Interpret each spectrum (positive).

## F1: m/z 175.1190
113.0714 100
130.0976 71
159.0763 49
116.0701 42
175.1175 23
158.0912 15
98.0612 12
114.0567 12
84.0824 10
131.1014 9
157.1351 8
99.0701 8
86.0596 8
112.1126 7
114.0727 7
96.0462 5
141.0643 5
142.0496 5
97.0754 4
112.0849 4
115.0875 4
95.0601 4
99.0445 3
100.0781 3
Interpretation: Likely Arginine, NC(N)=NCCCC(N)C(=O)O (C6H14N4O2, [M+H]+). This scan alone may not settle the call. Confidence 0.84. tR 25 s.
Ranked candidates for C6H14N4O2 [M+H]+: Arginine, NC(N)=NCCCC(N)C(=O)O (0.84) | none of these (0.16)
Peak formulas, by exact mass: 86.0596: C4H8NO+ | 97.0754: C5H9N2+ | 113.0714: C5H9N2O+ | 116.0701: C5H10NO2+ (piece *CCCC(N)C(=O)O) | 130.0976: C5H12N3O+ | 175.1175: precursor

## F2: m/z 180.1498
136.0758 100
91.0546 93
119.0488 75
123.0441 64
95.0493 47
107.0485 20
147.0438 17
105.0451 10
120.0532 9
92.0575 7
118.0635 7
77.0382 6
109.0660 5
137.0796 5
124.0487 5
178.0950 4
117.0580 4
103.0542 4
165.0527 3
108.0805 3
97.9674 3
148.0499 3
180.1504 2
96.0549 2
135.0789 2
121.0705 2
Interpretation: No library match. Formula: undetermined. Fragments with one fitting formula: 91.0546 C7H7+, 77.0382 C6H5+. tR 36 s.

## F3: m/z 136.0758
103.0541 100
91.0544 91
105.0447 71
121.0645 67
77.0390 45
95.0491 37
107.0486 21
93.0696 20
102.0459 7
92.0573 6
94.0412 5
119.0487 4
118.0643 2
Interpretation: The ion is C8H10NO+. Possibly formed in the source. tR 38 s.

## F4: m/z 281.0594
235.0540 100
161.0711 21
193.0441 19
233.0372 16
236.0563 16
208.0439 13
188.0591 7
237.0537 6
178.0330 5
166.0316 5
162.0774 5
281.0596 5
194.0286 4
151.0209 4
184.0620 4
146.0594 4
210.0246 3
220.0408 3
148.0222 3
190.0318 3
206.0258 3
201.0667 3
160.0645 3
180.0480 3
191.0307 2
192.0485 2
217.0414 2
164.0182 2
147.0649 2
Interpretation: Ion C12H13N2O4S+, likely [M+H]+ of C12H12N2O4S; structure open. Confidence 0.81. tR 52 s.
Peak formulas, by exact mass: 161.0711: C9H9N2O+ | 166.0316: C8H8NOS+ | 178.0330: C9H8NOS+ | 193.0441: C9H9N2OS+ | 233.0372: C11H9N2O2S+ | 235.0540: C11H11N2O2S+ | 281.0596: precursor

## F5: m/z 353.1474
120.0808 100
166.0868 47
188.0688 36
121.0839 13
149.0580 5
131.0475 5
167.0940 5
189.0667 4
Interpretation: Likely Phenylalanine, NC(Cc1ccccc1)C(=O)O (C9H11NO2, [2M+Na]+). This ion alone may not settle the call. Confidence 0.74. tR 58 s.
Peak formulas, by exact mass: 120.0808: C8H10N+ phenylalanine immonium | 131.0475: C7H8NaO+ | 149.0580: C7H10NaO2+ | 166.0868: C9H12NO2+ | 188.0688: C9H11NNaO2+

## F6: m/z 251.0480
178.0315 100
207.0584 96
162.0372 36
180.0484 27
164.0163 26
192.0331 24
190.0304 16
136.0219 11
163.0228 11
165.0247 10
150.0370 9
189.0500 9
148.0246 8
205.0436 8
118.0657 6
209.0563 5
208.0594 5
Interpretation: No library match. Formula: undetermined. Mass differences fit CO2 to 207.0584. Fragments with one fitting formula: 118.0657 C8H8N+. tR 64 s.

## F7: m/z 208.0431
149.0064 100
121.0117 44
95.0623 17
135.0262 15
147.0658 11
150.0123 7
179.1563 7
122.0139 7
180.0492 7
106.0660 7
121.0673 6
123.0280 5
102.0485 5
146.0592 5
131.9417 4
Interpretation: Best ion formula, uncertain: C10H10NO2S+. Confidence 0.76. tR 67 s.
Peak formulas, by exact mass: 106.0660: C7H8N+ | 121.0117: C7H5S+ | 135.0262: C8H7S+ | 146.0592: C9H8NO+ | 149.0064: C8H5OS+

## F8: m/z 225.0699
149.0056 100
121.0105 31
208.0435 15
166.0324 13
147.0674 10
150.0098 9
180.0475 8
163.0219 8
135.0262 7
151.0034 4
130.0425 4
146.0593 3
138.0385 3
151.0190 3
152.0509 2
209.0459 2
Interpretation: Best ion formula, uncertain: C10H13N2O2S+. This ion alone may not settle the call. Confidence 0.69. tR 68 s.
Peak formulas, by exact mass: 121.0105: C7H5S+ | 135.0262: C8H7S+ | 149.0056: C8H5OS+ | 163.0219: C9H7OS+ | 166.0324: C8H8NOS+ | 180.0475: C9H10NOS+ | 208.0435: C10H10NO2S+

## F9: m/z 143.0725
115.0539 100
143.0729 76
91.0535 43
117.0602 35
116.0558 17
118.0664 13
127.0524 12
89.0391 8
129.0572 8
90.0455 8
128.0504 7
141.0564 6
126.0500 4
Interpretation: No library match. Formula: undetermined. Fragments with one fitting formula: 115.0539 C9H7+, 89.0391 C7H5+. tR 107 s.

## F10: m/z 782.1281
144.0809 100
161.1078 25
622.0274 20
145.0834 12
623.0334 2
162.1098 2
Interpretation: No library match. Formula: undetermined. Fragments with one fitting formula: 161.1078 C10H13N2+. tR 130 s.

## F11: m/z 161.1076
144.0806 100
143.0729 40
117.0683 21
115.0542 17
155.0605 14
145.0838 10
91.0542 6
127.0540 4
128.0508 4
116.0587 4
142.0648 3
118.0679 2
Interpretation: Likely Tryptamine, NCCc1c[nH]c2ccccc12 (C10H12N2, [M+H]+). Likely class: Indoles and derivatives. Confidence 0.83. tR 133 s.
Ranked candidates for C10H12N2 [M+H]+: Tryptamine, NCCc1c[nH]c2ccccc12 (0.83) | none of these (0.17)
Peak formulas, by exact mass: 91.0542: C7H7+ | 115.0542: C9H7+ | 143.0729: C10H9N+•

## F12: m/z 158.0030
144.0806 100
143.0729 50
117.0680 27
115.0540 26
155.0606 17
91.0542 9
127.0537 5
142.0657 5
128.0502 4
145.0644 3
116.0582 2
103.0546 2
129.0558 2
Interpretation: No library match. Formula: undetermined. tR 135 s.

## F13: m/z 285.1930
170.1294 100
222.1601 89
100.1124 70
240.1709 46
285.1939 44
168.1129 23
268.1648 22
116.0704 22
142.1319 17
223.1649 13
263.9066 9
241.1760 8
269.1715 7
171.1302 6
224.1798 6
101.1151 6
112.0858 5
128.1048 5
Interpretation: Ion C13H25N4O3+, likely [M+H]+ of C13H24N4O3; structure open. Confidence 0.77. tR 162 s.
Peak formulas, by exact mass: 100.1124: C6H14N+ | 116.0704: C5H10NO2+ | 168.1129: C8H14N3O+ | 170.1294: C8H16N3O+ | 222.1601: C12H20N3O+ | 240.1709: C12H22N3O2+ | 268.1648: C13H22N3O3+ | 285.1939: precursor

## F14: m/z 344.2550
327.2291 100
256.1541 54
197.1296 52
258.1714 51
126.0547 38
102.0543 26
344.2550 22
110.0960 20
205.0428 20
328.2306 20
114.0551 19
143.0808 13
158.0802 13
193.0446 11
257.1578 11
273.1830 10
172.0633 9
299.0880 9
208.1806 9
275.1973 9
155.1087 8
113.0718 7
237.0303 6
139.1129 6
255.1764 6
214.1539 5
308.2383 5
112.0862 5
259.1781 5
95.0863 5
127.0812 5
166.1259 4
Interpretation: Best ion formula, uncertain: C17H34N3O4+. Confidence 0.70. tR 177 s.
Peak formulas, by exact mass: 95.0863: C7H11+ | 102.0543: C4H8NO2+ | 110.0960: C7H12N+ | 112.0862: C5H10N3+ | 113.0718: C5H9N2O+ | 114.0551: C5H8NO2+ | 126.0547: C6H8NO2+ | 143.0808: C6H11N2O2+ | 208.1806: C12H22N3+ | 256.1541: C13H22NO4+ | 275.1973: C13H27N2O4+ | 327.2291: C17H31N2O4+ | 344.2550: precursor

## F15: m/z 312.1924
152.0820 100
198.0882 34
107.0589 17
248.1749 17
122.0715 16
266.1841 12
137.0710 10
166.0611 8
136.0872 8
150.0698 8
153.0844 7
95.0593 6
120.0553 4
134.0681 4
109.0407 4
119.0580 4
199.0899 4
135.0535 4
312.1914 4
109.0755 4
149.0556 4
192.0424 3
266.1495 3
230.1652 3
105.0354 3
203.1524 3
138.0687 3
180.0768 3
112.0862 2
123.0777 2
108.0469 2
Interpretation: Ion C15H26N3O4+, likely [M+H]+ of C15H25N3O4; structure open. This scan alone may not settle the call. Confidence 0.90. tR 177 s.
Peak formulas, by exact mass: 120.0553: C6H6N3+ | 122.0715: C6H8N3+ | 136.0872: C7H10N3+ | 137.0710: C7H9N2O+ | 152.0820: C7H10N3O+ | 166.0611: C7H8N3O2+ | 198.0882: C8H12N3O3+ | 248.1749: C14H22N3O+ | 312.1914: precursor

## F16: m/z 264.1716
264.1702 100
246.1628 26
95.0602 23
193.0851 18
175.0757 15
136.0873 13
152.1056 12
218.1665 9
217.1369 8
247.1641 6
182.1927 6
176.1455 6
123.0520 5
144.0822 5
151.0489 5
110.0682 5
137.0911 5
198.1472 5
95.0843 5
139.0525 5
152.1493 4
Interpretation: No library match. Formula: undetermined. Mass differences fit CH2O2 to 218.1665. Fragments with one fitting formula: 136.0873 C7H10N3+, 95.0602 C5H7N2+. tR 194 s.

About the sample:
Acquired on: maXis
Run details: material: synthetic N-acyl amide mixture from C20:2 fatty acid; run type: standard; method: LC-MS/MS positive mode, maXis Q-ToF
Data set: Synthetic mixtures of acyl amides
Tags: acyl amides, lipid
MassIVE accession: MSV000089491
